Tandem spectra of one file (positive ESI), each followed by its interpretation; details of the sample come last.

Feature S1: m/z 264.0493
130.0494  100.0
91.0534  46.3
84.0442  32.6 "C4H6NO+ (loss of C4H5KN4O2)"
85.0280  16.8 "C4H5O2+ (loss of C4H6KN5O)"
136.0740  12.0 "C6H8N4+•"
131.0528  7.2
114.0653  5.0 "C4H8N3O+ (loss of C4H3KN2O2)"
83.0596  4.9 "C4H7N2+ (loss of C4H4KN3O3)"
147.0754  3.8
102.0548  3.8
262.1652  3.6
85.0482  3.5
Best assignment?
Likely Acyclovir, Nc1nc(O)c2ncn(COCCO)c2n1 (C8H11N5O3, [M+K]+). Class: Imidazopyrimidines. Another ion of the same compound would help confirm this. Observed at 25 s.

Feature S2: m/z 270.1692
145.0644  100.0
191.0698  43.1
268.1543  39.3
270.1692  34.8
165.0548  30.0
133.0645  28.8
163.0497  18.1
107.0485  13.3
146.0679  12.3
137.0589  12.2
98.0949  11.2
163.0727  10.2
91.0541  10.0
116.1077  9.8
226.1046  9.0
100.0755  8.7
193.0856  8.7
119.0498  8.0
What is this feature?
Best ion formula, uncertain: C14H24NO4+. Observed at 32 s.

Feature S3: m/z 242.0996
105.0330  100.0 "C7H5O+ (loss of C2H12NNaO4)"
181.0726  14.8
106.0371  11.3
77.0381  7.2 "C6H5+ (loss of C3H12NNaO5)"
152.0554  5.3 "C4H10NO5+ (loss of C5H7Na)"
95.0476  4.6
85.0280  4.1 "C4H5O2+ (loss of C5H12NNaO3)"
What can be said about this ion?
Likely pantothenic acid, CC(C)(CO)C(O)C(=O)NCCC(=O)O (C9H17NO5, [M+Na]+). Class: Organooxygen compounds. Another ion of the same compound would help confirm this. Observed at 39 s.

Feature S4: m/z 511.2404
201.1234  100.0 "C9H17N2O3+"
247.1285  88.8 "C10H19N2O5+"
130.0493  88.1 "C5H8NO3+"
231.0687  39.1
132.1023  32.8 "C6H14NO2+"
248.0926  21.8 "C16H12N2O+•"
287.0975  21.2 "C10H15N4O6+"
265.1190  17.8 "C16H15N3O+•"
248.1301  16.5
136.0746  15.6 "C8H10NO+"
147.0782  14.1 "C8H9N3+•"
202.1266  14.0
86.0966  12.5 "C5H12N+"
129.0637  12.1
153.0527  9.1
268.1569  8.3
171.0651  8.2
188.0694  7.0 "C11H10NO2+"
What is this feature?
Best ion formula, uncertain: C23H35N4O9+. Observed at 46 s.

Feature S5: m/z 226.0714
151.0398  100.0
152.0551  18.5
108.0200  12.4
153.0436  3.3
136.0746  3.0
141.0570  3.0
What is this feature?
Composition C10H12NO5+; not identified further. This scan alone may not settle the call. Observed at 58 s.

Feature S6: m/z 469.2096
130.0495  100.0 "C5H8NO3+"
188.0694  91.6 "C11H10NO2+"
287.1004  47.5 "C15H15N2O4+ (loss of C9H14N2O2)"
265.1184  22.9 "C13H17N2O4+"
146.0605  22.7 "C9H8NO+"
147.0742  19.2
288.1046  18.5
136.0737  17.9 "C6H8N4+•"
205.0944  12.8
268.1527  11.9 "C14H22NO4+"
206.0444  11.4 "C10H8NO4+"
129.0630  9.7
266.1229  8.9
189.0749  7.9
248.0929  7.5
181.0681  7.4
159.0893  6.8
270.0739  6.0
Which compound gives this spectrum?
Best ion formula, uncertain: C24H29N4O6+. Class: Carboxylic acids and derivatives. This scan alone may not settle the call. Observed at 60 s.

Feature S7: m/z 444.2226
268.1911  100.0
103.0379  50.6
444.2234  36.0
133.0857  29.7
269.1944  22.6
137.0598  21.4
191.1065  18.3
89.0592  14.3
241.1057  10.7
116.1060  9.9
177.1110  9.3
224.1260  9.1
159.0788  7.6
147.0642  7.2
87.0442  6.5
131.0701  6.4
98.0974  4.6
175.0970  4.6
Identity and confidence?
Precursor loses C6H8O6 to 268.1911. Low-mass fragments fit 137.0598 C8H9O2+, 133.0857 C6H13O3+, 131.0701 C6H11O3+, 103.0379 C4H7O3+, 89.0592 C4H9O2+, 87.0442 C4H7O2+. Possible markers: 133.0857 (polyethylene glycol unit). Observed at 178 s.

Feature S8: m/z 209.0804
135.0435  100.0 "C8H7O2+ (loss of C3H6O2)"
107.0487  23.5 "C7H7O+ (loss of C4H6O3)"
121.0650  11.7 "C8H9O+ (loss of C3H4O3)"
95.0496  10.5 "C6H7O+ (loss of C5H6O3)"
136.0470  10.2
77.0386  9.6 "C6H5+ (loss of C5H8O4)"
103.0539  9.5 "C8H7+ (loss of C3H6O4)"
79.0535  6.7 "C6H7+ (loss of C5H6O4)"
105.0453  6.6
91.0540  6.2 "C7H7+ (loss of C4H6O4)"
104.0576  6.2
106.0456  5.7
105.0697  4.8 "C8H9+ (loss of C3H4O4)"
149.0625  3.7
93.0727  3.3
117.0685  3.3
108.0520  3.1
151.0743  3.0
Best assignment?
Likely formula C11H12O4 ([M+H]+, ion C11H13O4+). Observed at 187 s.

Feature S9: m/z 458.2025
151.0747  100.0 "C9H11O2+"
207.0909  50.0
223.0865  27.1
247.1320  20.4 "C15H19O3+"
208.0941  10.2
141.0182  7.7 "C6H5O4+"
224.0904  6.9
180.0818  6.6
235.0990  6.1
152.0779  5.8
265.1421  5.7 "C15H21O4+ (loss of C6H11NO6)"
206.0841  5.0
251.0924  4.1
175.0737  4.0
192.0754  3.7
195.0659  3.7
248.1373  3.7
347.1038  3.6
Best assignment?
Likely formula C21H28O10 ([M+NH4]+, ion C21H32NO10+). This scan alone may not settle the call. Observed at 218 s.
Chance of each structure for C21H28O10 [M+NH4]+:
- gamma-CEHC glucuronide, Cc1c(OC2OC(C(=O)O)C(O)C(O)C2O)cc2c(c1C)OC(C)(CCC(=O)O)CC2, p=15%
- not listed, p=85%

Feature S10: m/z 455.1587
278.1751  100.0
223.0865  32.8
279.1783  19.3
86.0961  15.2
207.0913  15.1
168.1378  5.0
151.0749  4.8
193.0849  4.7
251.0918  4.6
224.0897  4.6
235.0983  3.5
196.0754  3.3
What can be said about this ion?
Composition C22H24ClN6O3+; not identified further. This scan alone may not settle the call. Observed at 231 s.

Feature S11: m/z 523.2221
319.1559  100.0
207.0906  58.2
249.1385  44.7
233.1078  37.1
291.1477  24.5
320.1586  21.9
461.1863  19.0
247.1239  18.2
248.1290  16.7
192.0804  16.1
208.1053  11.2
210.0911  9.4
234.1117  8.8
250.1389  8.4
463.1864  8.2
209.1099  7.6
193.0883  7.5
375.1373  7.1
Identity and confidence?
Ranked ion formulas (unconfirmed): C24H35N4O7S+ (97% of fragment height). Observed at 263 s.

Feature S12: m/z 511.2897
165.0898  100.0 "C10H13O2+"
281.2255  42.1 "C21H29+"
141.0180  30.1 "C6H5O4+"
161.1322  17.6 "C12H17+"
185.1330  14.3
159.1154  12.3 "C12H15+"
199.1469  11.7 "C15H19+"
207.0906  11.7
149.1293  11.6
171.1183  11.3
299.2350  11.2 "C21H31O+"
300.2424  11.1 "C21H32O+•"
317.2465  10.7 "C21H33O2+ (loss of C6H10O7)"
147.1152  10.4
201.1635  9.9 "C15H21+"
133.0982  9.7
187.1499  8.7
301.2499  8.2
What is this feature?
Best ion formula, uncertain: C27H43O9+. Observed at 275 s.

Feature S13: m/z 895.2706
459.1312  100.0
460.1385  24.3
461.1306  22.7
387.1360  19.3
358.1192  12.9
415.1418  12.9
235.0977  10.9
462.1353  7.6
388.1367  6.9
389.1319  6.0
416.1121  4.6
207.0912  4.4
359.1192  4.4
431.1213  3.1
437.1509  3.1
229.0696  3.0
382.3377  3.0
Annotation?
Likely Losartan carboxylic acid, CCCCc1nc(Cl)c(C(=O)O)n1Cc1ccc(-c2ccccc2-c2nn[nH]n2)cc1 (C22H21ClN6O2, [2M+Na]+). Another ion of the same compound would help confirm this. Observed at 307 s.

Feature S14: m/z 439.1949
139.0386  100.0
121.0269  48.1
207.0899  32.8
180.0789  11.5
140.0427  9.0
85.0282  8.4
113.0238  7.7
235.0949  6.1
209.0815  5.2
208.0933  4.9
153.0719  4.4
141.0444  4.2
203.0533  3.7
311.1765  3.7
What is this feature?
Low-mass fragments fit 139.0386 C7H7O3+, 113.0238 C5H5O3+, 85.0282 C4H5O2+. Observed at 324 s.

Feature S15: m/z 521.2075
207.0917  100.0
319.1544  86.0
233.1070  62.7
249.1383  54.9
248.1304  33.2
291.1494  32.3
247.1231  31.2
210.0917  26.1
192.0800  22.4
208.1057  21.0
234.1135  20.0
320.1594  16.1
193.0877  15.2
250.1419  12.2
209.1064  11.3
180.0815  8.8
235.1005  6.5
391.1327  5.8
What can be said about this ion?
Ranked ion formulas (unconfirmed): C32H29N2O5+ (94% of fragment height). Observed at 332 s.

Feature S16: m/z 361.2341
163.0746  100.0 "C10H11O2+ (loss of C10H23NaO2)"
105.0331  90.8 "C7H5O+"
361.2350  15.7 "precursor"
164.0780  13.2
106.0363  8.4
What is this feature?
Best ion formula, uncertain: C20H34NaO4+. This scan alone may not settle the call. Observed at 401 s.

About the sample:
Species: Homo sapiens
Acquired on: maXis
Material: urine
Treatment: storage in freezer for 3 months
Project: Urine Storage Study 5.16.22
